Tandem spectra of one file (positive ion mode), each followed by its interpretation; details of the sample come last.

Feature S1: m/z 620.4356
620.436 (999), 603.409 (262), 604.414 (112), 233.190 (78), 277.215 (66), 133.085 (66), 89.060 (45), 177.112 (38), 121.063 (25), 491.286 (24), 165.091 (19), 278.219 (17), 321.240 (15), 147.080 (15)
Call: Tentatively Igepal CA, CC(C)(C)CC(C)(C)c1ccc(OCCOCCOCCOCCOCCOCCOCCOCCOCCO)cc1 (C32H58O10, [M+NH4]+). tR 14.2 min.
Fragment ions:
- 620.436: precursor
- 603.409: C32H59O10+ loss of NH3
- 491.286: C24H43O10+
- 321.240: C20H33O3+
- 277.215: C18H29O2+
- 233.190: C16H25O+
- 177.112: C8H17O4+
- 165.091: C10H13O2+
- 147.080: C10H11O+
- 133.085: C6H13O3+
- 121.063: C8H9O+
- 89.060: C4H9O2+
Chance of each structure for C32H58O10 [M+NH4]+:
- Igepal CA, CC(C)(C)CC(C)(C)c1ccc(OCCOCCOCCOCCOCCOCCOCCOCCOCCO)cc1 60%
- CCCCCCCCc1ccc(OCCOCCOCCOCCOCCOCCOCCOCCOCCO)cc1 13%
- other 27%

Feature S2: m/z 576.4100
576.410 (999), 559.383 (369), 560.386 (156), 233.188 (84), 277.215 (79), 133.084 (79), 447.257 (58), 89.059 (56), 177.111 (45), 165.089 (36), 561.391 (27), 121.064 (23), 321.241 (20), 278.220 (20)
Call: [M+NH4]+ of C30H54O9, probably Anapoe-X-114, CC(C)(C)CC(C)(C)c1ccc(OCCOCCOCCOCCOCCOCCOCCOCCO)cc1. Likely class: Benzene and substituted derivatives. tR 14.2 min.
Fragment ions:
- 576.410: precursor
- 559.383: C30H55O9+ loss of NH3
- 447.257: C22H39O9+ from *c1ccc(OCCOCCOCCOCCOCCOCCOCCOCCO)cc1
- 277.215: C18H29O2+ from *CCOCCOc1ccc(C(C)(C)CC(C)(C)C)cc1
- 233.188: C16H25O+ from *CCOc1ccc(C(C)(C)CC(C)(C)C)cc1
- 177.111: C8H17O4+ from *CCOCCOCCOCCO
- 165.089: C10H13O2+
- 133.084: C6H13O3+ from *CCOCCOCCO
- 121.064: C8H9O+
- 89.059: C4H9O2+ from *CCOCCO
Chance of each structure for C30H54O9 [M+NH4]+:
- Anapoe-X-114, CC(C)(C)CC(C)(C)c1ccc(OCCOCCOCCOCCOCCOCCOCCOCCO)cc1 75%
- CCCCCCCCc1ccc(OCCOCCOCCOCCOCCOCCOCCOCCO)cc1 4%
- other 21%

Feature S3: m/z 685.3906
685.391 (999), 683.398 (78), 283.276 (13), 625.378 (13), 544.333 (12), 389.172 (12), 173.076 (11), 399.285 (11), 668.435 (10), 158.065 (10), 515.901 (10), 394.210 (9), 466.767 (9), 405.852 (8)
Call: Composition C34H62KO11+; not identified further. Another ion of the same compound would help confirm this. tR 14.0 min.

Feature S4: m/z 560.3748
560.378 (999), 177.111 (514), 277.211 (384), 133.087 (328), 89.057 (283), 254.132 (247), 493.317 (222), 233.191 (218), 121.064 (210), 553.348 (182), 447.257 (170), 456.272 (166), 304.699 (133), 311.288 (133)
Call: Ion formula probably C29H54NO9+. The call may need more than this one scan. tR 14.0 min.

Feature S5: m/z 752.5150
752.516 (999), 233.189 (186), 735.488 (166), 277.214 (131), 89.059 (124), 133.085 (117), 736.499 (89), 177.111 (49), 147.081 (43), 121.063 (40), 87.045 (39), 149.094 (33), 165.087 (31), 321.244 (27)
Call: [M+NH4]+ of C38H70O13; a weak lead is CC(C)(C)CC(C)(C)c1ccc(OCCOCCOCCOCCOCCOCCOCCOCCOCCOCCOCCOCCO)cc1 or something close to it. tR 14.2 min.
Fragment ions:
- 735.488: C38H71O13+ loss of NH3
- 277.214: C18H29O2+
- 233.189: C16H25O+
- 177.111: C8H17O4+
- 147.081: C10H11O+
- 133.085: C6H13O3+
- 121.063: C8H9O+
- 89.059: C4H9O2+
- 87.045: C4H7O2+
Chance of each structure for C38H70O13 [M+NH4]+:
- CC(C)(C)CC(C)(C)c1ccc(OCCOCCOCCOCCOCCOCCOCCOCCOCCOCCOCCOCCO)cc1 46%
- CCCCCCCCc1ccc(OCCOCCOCCOCCOCCOCCOCCOCCOCCOCCOCCOCCO)cc1 12%
- other 42%

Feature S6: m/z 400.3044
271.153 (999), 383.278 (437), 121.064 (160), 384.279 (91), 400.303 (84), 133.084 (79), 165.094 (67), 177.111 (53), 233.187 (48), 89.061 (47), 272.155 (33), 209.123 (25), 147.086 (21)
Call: Tentatively Triton X-45(n=4), CC(C)(C)CC(C)(C)c1ccc(OCCOCCOCCOCCO)cc1 (C22H38O5, [M+NH4]+). Likely class: Benzene and substituted derivatives. tR 13.9 min.
Fragment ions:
- 400.303: precursor
- 383.278: C22H39O5+ loss of NH3
- 271.153: C14H23O5+
- 121.064: C8H9O+
Chance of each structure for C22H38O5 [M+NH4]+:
- Triton X-45(n=4), CC(C)(C)CC(C)(C)c1ccc(OCCOCCOCCOCCO)cc1 67%
- CCCCCC(C)(C)c1ccc(OCCOCCOCCOCCO)cc1 3%
- other 30%

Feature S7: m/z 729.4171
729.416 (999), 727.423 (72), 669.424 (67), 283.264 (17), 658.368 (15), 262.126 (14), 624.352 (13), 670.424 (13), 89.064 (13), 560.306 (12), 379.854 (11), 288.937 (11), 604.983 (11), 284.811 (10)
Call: Composition C36H66KO12+; not identified further. Another ion of the same compound would help confirm this. tR 14.2 min.

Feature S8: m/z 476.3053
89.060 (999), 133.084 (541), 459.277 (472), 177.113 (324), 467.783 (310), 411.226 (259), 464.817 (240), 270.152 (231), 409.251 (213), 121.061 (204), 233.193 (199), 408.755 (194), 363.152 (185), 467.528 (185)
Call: Ion formula probably C20H46NO11+. tR 14.2 min.

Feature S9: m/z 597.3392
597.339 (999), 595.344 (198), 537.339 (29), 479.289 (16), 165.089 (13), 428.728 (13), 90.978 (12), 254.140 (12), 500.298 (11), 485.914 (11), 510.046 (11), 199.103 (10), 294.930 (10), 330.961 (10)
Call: Composition C30H54KO9+; not identified further. Another ion of the same compound would help confirm this. tR 14.4 min.

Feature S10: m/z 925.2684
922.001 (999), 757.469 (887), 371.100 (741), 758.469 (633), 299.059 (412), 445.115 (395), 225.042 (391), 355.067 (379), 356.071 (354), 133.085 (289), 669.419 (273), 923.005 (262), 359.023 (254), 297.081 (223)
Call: Reads as siloxane background ion. A better scan would help confirm this. tR 14.0 min.

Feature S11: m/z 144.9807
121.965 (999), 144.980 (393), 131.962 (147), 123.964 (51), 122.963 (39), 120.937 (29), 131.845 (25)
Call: Reads as inorganic or metal-containing ion. tR 14.2 min.

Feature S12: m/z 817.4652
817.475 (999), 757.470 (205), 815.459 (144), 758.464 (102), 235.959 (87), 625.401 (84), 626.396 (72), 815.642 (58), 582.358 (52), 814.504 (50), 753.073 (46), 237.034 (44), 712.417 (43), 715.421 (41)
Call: Ion formula probably C40H74KO14+. Another ion of the same compound would help confirm this. tR 14.2 min.

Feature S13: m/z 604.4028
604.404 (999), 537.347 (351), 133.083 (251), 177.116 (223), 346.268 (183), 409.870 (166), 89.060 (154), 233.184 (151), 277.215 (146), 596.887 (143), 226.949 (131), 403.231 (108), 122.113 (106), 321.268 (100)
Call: Ion formula probably C28H62NO10S+. The call may need more than this one scan. tR 14.0 min.

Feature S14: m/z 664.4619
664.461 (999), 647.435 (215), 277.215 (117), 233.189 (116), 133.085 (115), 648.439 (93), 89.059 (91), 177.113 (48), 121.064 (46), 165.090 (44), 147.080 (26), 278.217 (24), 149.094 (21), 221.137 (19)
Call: Tentatively Oxtoxynol-10, CC(C)(C)CC(C)(C)c1ccc(OCCOCCOCCOCCOCCOCCOCCOCCOCCOCCO)cc1 (C34H62O11, [M+NH4]+). tR 14.1 min.
Fragment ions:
- 664.461: precursor
- 647.435: C34H63O11+ loss of NH3
- 277.215: C18H29O2+
- 233.189: C16H25O+
- 221.137: C10H21O5+
- 177.113: C8H17O4+
- 165.090: C10H13O2+
- 147.080: C10H11O+
- 133.085: C6H13O3+
- 121.064: C8H9O+
- 89.059: C4H9O2+
Chance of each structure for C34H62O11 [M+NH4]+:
- Oxtoxynol-10, CC(C)(C)CC(C)(C)c1ccc(OCCOCCOCCOCCOCCOCCOCCOCCOCCOCCO)cc1 60%
- CCCCCCCCc1ccc(OCCOCCOCCOCCOCCOCCOCCOCCOCCOCCO)cc1 10%
- CCCCCC(C)(C)c1ccc(OCCOCCOCCOCCOCCOCCOCCOCCOCCOCCO)cc1 4%
- other 26%

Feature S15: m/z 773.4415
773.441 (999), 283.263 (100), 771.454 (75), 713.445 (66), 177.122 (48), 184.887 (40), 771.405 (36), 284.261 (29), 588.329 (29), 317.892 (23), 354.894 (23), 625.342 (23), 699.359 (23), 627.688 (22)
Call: Ion formula probably C41H66NaO12+. A better scan would help confirm this. tR 13.9 min.

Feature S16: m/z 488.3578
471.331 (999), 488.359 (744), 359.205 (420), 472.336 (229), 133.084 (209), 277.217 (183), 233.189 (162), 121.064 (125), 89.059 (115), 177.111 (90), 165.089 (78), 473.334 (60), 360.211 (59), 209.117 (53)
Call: [M+NH4]+ of C26H46O7, probably CC(C)(C)CC(C)(C)c1ccc(OCCOCCOCCOCCOCCOCCO)cc1. Likely class: Benzene and substituted derivatives. tR 14.3 min.
Fragment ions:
- 471.331: C26H47O7+ loss of NH3
- 359.205: C18H31O7+ from *c1ccc(OCCOCCOCCOCCOCCOCCO)cc1
- 233.189: C16H25O+ from *CCOc1ccc(C(C)(C)CC(C)(C)C)cc1
- 209.117: C12H17O3+
- 121.064: C8H9O+
Chance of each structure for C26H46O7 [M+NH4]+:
- CC(C)(C)CC(C)(C)c1ccc(OCCOCCOCCOCCOCCOCCO)cc1 77%
- other 23%

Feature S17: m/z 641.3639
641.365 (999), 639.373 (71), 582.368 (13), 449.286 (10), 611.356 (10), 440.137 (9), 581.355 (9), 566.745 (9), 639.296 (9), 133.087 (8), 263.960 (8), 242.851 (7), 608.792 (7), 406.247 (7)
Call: Composition C32H58KO10+; not identified further. Another ion of the same compound would help confirm this. tR 14.1 min.

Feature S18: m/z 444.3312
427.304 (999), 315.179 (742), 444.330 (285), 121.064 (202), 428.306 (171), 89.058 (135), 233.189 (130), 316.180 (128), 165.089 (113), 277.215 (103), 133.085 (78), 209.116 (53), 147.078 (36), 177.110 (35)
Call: [M+NH4]+ of C24H42O6, probably CC(C)(C)CC(C)(C)c1ccc(OCCOCCOCCOCCOCCO)cc1. Likely class: Benzene and substituted derivatives. tR 14.3 min.
Fragment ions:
- 444.330: precursor
- 427.304: C24H43O6+ loss of NH3
- 315.179: C16H27O6+ from *c1ccc(OCCOCCOCCOCCOCCO)cc1
- 233.189: C16H25O+ from *CCOc1ccc(C(C)(C)CC(C)(C)C)cc1
- 209.116: C12H17O3+
- 165.089: C10H13O2+
- 121.064: C8H9O+
Chance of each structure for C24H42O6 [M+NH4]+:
- CC(C)(C)CC(C)(C)c1ccc(OCCOCCOCCOCCOCCO)cc1 74%
- CCCCCC(C)(C)c1ccc(OCCOCCOCCOCCOCCO)cc1 5%
- other 21%

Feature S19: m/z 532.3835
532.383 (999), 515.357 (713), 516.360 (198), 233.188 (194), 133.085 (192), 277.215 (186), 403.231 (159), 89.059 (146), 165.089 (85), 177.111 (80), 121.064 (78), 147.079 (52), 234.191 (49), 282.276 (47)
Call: [M+NH4]+ of C28H50O8, probably CC(C)(C)CC(C)(C)c1ccc(OCCOCCOCCOCCOCCOCCOCCO)cc1. Likely class: Benzene and substituted derivatives. tR 14.2 min.
Fragment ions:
- 532.383: precursor
- 515.357: C28H51O8+ loss of NH3
- 403.231: C20H35O8+ from *c1ccc(OCCOCCOCCOCCOCCOCCOCCO)cc1
- 282.276: C18H36NO+
- 277.215: C18H29O2+ from *CCOCCOc1ccc(C(C)(C)CC(C)(C)C)cc1
- 233.188: C16H25O+ from *CCOc1ccc(C(C)(C)CC(C)(C)C)cc1
- 165.089: C10H13O2+
- 147.079: C10H11O+
- 121.064: C8H9O+
Chance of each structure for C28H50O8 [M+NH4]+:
- CC(C)(C)CC(C)(C)c1ccc(OCCOCCOCCOCCOCCOCCOCCO)cc1 76%
- CCCCCC(C)(C)c1ccc(OCCOCCOCCOCCOCCOCCOCCO)cc1 4%
- other 20%

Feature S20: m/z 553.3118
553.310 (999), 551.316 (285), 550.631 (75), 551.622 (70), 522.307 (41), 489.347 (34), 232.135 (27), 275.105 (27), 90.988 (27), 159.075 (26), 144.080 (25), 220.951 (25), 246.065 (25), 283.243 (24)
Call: Composition C28H50KO8+; not identified further. Another ion of the same compound would help confirm this. tR 14.2 min.

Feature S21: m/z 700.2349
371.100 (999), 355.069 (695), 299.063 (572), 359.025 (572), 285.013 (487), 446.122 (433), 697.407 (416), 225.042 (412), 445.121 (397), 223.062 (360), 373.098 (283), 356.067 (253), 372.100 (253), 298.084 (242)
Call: Reads as siloxane background ion. A better scan would help confirm this. tR 13.8 min.

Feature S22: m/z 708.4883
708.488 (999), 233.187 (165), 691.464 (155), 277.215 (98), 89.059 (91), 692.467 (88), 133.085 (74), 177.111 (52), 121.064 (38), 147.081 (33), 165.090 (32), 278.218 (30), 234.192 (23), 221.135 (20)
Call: Tentatively Octoxynol-11, CC(C)(C)CC(C)(C)c1ccc(OCCOCCOCCOCCOCCOCCOCCOCCOCCOCCOCCO)cc1 (C36H66O12, [M+NH4]+). tR 14.2 min.
Fragment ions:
- 708.488: precursor
- 691.464: C36H67O12+ loss of NH3
- 277.215: C18H29O2+
- 233.187: C16H25O+
- 221.135: C10H21O5+
- 177.111: C8H17O4+
- 165.090: C10H13O2+
- 147.081: C10H11O+
- 133.085: C6H13O3+
- 121.064: C8H9O+
- 89.059: C4H9O2+
Chance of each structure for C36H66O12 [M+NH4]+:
- Octoxynol-11, CC(C)(C)CC(C)(C)c1ccc(OCCOCCOCCOCCOCCOCCOCCOCCOCCOCCOCCO)cc1 51%
- CCCCCCCCc1ccc(OCCOCCOCCOCCOCCOCCOCCOCCOCCOCCOCCO)cc1 11%
- other 38%

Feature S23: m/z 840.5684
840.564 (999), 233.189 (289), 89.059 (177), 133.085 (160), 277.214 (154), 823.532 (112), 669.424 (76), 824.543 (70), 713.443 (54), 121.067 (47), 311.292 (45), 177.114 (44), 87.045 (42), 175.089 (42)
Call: Ion formula probably C42H82NO15+. tR 14.4 min.
Fragment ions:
- 840.564: precursor
- 823.532: C42H79O15+ loss of NH3
- 311.292: C20H39O2+
- 277.214: C18H29O2+
- 233.189: C16H25O+
- 133.085: C6H13O3+
- 89.059: C4H9O2+
Chance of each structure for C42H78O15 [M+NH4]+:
- Triton X-100.14, CC(C)(C)CC(C)(C)c1ccc(OCCOCCOCCOCCOCCOCCOCCOCCOCCOCCOCCOCCOCCOCCO)cc1 12%
- CCCCCCCCc1ccc(OCCOCCOCCOCCOCCOCCOCCOCCOCCOCCOCCOCCOCCOCCO)cc1 8%
- other 80%

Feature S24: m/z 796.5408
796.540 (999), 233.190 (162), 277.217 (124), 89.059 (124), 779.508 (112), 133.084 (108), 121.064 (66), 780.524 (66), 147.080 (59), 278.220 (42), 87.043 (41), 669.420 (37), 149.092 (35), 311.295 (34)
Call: [M+NH4]+ of C40H74O14; a weak lead is Triton X-100.13, CC(C)(C)CC(C)(C)c1ccc(OCCOCCOCCOCCOCCOCCOCCOCCOCCOCCOCCOCCOCCO)cc1 or something close to it. tR 14.3 min.
Fragment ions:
- 796.540: precursor
- 779.508: C40H75O14+ loss of NH3
- 311.295: C20H39O2+
- 277.217: C18H29O2+
- 233.190: C16H25O+
- 147.080: C10H11O+
- 133.084: C6H13O3+
- 121.064: C8H9O+
- 89.059: C4H9O2+
- 87.043: C4H7O2+
Chance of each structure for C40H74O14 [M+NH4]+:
- Triton X-100.13, CC(C)(C)CC(C)(C)c1ccc(OCCOCCOCCOCCOCCOCCOCCOCCOCCOCCOCCOCCOCCO)cc1 50%
- CCCCCCCCc1ccc(OCCOCCOCCOCCOCCOCCOCCOCCOCCOCCOCCOCCOCCO)cc1 11%
- other 39%

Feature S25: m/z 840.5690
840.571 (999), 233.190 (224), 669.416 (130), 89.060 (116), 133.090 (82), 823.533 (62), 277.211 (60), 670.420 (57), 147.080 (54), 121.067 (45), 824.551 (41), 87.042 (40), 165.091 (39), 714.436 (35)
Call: [M+NH4]+ of C42H78O15; a weak lead is Triton X-100.14, CC(C)(C)CC(C)(C)c1ccc(OCCOCCOCCOCCOCCOCCOCCOCCOCCOCCOCCOCCOCCOCCO)cc1 or something close to it. A better scan would help confirm this. tR 13.8 min.
Fragment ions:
- 840.571: precursor
- 823.533: C42H79O15+ loss of NH3
- 233.190: C16H25O+
- 165.091: C10H13O2+
- 147.080: C10H11O+
- 89.060: C4H9O2+
Chance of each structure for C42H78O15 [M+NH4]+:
- Triton X-100.14, CC(C)(C)CC(C)(C)c1ccc(OCCOCCOCCOCCOCCOCCOCCOCCOCCOCCOCCOCCOCCOCCO)cc1 31%
- CCCCCCCCc1ccc(OCCOCCOCCOCCOCCOCCOCCOCCOCCOCCOCCOCCOCCOCCO)cc1 10%
- other 59%

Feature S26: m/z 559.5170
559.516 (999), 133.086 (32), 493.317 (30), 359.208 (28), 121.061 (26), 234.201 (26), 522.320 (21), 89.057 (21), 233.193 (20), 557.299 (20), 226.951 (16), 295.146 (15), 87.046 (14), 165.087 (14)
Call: Composition C34H68N2NaO2+; not identified further. Another ion of the same compound would help confirm this. tR 14.3 min.

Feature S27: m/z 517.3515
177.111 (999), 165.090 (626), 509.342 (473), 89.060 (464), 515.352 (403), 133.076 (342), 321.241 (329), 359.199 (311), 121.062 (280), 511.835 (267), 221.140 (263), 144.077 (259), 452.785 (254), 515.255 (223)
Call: Ion formula probably C28H51O8+. The selected precursor is its M+2 isotope peak. tR 14.0 min.

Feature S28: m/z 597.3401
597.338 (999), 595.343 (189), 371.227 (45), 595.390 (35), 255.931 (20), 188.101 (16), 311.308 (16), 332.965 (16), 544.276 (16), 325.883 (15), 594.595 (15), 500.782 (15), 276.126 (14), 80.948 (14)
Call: Composition C30H54KO9+; not identified further. Another ion of the same compound would help confirm this. tR 13.8 min.

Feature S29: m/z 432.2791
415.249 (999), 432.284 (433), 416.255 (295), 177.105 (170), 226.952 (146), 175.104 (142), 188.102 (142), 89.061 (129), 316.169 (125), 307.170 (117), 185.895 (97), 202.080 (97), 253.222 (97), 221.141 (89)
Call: Losses from the precursor: NH3 to 415.249. Fragments with one fitting formula: 89.061 C4H9O2+. tR 14.3 min.

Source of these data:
Sample origin: Citrus sinensis
Mass spectrometer: maXis 4G
Study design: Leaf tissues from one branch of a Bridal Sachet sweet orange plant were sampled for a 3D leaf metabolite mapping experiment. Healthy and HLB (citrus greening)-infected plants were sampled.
This injection: extract: ethanol (100%); material: leaf
Project: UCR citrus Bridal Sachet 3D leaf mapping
Keywords: citrus, orange, HLB, greening, leaf
Accession: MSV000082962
